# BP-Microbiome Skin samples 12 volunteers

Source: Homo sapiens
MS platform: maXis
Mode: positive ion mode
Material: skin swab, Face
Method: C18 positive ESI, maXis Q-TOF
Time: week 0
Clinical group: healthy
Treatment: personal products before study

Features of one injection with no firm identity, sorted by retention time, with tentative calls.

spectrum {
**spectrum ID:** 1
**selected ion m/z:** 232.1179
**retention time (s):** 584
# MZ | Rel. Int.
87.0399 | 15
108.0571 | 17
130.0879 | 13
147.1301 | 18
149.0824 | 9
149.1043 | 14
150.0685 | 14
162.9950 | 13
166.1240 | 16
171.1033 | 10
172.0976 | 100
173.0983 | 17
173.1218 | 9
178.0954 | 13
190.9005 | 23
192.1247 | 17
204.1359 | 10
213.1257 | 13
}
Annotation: Best ion formula, uncertain: C10H18NO5+. Another ion of the same compound would help confirm this.

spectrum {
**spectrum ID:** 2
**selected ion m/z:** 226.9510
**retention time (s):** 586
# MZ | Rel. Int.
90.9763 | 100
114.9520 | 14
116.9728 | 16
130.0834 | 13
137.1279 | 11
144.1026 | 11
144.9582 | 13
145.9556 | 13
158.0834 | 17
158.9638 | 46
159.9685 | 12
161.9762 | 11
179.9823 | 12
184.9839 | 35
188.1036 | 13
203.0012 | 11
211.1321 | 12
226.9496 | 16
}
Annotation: Probably not a sample metabolite as such: salt cluster ion, C3HO4F3Na3+. A better scan would help confirm this.

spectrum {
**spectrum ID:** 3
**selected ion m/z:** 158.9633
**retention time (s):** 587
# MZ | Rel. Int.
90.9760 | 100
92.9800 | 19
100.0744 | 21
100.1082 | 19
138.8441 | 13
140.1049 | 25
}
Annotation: Probably not a sample metabolite as such: salt cluster ion, C2H2O4Na3+. A better scan would help confirm this.

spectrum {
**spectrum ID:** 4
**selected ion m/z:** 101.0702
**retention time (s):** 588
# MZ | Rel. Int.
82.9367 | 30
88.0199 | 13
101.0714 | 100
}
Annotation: Best ion formula, uncertain: C4H9N2O+. A better scan would help confirm this.

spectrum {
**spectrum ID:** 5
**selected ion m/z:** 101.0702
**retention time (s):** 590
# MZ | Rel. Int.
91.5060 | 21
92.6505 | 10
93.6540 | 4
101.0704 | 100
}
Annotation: Best ion formula, uncertain: C4H9N2O+. A better scan would help confirm this.

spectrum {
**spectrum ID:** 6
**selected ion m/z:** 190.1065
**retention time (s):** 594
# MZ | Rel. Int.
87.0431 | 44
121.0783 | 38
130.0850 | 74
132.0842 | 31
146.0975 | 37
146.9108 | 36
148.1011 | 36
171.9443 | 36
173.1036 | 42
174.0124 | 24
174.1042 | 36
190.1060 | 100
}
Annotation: The ion is C8H16NO4+. A better scan would help confirm this.

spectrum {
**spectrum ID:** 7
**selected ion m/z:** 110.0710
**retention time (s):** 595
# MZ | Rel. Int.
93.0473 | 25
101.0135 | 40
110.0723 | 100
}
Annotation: Best ion formula, uncertain: C5H8N3+. A better scan would help confirm this.

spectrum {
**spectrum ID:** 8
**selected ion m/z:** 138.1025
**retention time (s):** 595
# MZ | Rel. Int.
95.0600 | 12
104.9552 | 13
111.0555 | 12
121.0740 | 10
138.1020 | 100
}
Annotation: Likely formula C7H11N3 ([M+H]+, ion C7H12N3+).

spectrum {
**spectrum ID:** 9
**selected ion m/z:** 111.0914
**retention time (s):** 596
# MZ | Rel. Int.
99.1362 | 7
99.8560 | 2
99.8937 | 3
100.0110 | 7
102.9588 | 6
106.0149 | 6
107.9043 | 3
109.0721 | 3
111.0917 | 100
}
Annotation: Best ion formula, uncertain: C6H11N2+.

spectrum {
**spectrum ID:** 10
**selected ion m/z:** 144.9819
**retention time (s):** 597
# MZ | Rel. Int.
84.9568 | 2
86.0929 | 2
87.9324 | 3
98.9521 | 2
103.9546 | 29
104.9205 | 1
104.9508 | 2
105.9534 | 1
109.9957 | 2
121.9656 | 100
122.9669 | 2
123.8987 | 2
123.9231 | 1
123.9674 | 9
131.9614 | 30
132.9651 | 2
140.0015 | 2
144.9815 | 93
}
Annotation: Likely inorganic or metal-containing ion.

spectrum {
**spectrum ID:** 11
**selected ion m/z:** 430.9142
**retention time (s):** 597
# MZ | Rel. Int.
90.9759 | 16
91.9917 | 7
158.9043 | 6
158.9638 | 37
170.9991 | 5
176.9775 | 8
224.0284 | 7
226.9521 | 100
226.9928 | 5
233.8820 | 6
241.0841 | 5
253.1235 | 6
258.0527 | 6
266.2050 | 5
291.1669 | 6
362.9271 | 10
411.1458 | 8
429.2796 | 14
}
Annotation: Likely inorganic or metal-containing ion. A better scan would help confirm this.

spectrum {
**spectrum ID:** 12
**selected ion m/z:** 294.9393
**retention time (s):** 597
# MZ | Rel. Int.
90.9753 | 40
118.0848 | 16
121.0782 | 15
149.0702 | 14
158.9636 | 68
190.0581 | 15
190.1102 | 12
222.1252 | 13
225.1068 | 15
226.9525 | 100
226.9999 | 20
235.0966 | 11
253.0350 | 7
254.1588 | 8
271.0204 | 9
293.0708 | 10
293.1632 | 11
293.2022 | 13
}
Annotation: Likely inorganic or metal-containing ion. A better scan would help confirm this.

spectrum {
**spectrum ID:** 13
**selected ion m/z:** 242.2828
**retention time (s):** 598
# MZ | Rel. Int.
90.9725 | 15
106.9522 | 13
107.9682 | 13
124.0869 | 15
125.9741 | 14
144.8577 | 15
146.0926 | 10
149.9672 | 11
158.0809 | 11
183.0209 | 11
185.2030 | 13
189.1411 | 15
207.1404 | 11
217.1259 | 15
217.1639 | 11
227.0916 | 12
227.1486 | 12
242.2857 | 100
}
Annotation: Best ion formula, uncertain: C16H36N+. A better scan would help confirm this. Much of the strong signal is not assigned to this ion.

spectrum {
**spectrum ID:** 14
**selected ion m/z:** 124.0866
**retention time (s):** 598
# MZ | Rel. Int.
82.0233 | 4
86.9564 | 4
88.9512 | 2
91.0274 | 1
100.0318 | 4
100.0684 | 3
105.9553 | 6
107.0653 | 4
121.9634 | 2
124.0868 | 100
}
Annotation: Best ion formula, uncertain: C6H10N3+. A better scan would help confirm this.

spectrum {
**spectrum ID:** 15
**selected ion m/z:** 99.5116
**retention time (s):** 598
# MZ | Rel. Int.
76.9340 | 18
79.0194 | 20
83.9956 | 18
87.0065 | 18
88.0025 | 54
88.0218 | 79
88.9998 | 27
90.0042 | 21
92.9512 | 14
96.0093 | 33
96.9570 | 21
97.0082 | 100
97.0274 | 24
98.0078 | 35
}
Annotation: No annotation.

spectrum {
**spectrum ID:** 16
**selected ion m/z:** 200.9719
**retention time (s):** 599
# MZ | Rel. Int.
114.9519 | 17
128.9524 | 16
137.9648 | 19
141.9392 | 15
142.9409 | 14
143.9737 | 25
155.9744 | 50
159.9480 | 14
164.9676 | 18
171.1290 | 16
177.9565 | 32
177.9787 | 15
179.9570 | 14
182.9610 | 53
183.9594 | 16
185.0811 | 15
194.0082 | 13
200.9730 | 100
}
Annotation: Precursor loses H2O to 182.9610.

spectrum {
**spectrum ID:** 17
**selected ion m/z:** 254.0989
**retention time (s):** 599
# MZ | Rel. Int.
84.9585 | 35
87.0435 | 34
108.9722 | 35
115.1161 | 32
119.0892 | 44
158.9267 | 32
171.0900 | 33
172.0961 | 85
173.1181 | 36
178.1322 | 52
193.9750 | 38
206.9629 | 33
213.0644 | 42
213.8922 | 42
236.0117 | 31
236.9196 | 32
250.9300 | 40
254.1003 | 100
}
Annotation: Best ion formula, uncertain: C10H17NNaO5+. A better scan would help confirm this. Much of the strong signal is not assigned to this ion.

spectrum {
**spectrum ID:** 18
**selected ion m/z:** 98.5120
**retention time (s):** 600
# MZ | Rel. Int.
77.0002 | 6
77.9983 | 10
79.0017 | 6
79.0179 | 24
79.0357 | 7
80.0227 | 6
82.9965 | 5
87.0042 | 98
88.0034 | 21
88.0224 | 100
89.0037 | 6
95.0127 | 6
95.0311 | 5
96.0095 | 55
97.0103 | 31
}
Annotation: Unknown.

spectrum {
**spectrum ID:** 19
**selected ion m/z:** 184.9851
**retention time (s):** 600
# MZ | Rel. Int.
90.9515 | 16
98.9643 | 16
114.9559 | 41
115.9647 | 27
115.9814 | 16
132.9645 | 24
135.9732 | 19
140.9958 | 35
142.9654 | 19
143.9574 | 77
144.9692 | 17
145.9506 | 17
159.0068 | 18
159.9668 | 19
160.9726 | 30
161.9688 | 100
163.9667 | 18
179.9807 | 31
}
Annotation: Likely inorganic or metal-containing ion. A better scan would help confirm this.

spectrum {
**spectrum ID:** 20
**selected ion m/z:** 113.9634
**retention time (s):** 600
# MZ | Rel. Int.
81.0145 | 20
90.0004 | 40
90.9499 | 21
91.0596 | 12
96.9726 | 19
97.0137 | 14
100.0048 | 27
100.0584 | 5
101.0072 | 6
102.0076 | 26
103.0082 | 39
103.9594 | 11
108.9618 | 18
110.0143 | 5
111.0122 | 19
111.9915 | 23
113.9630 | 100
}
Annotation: Likely inorganic or metal-containing ion. A better scan would help confirm this.
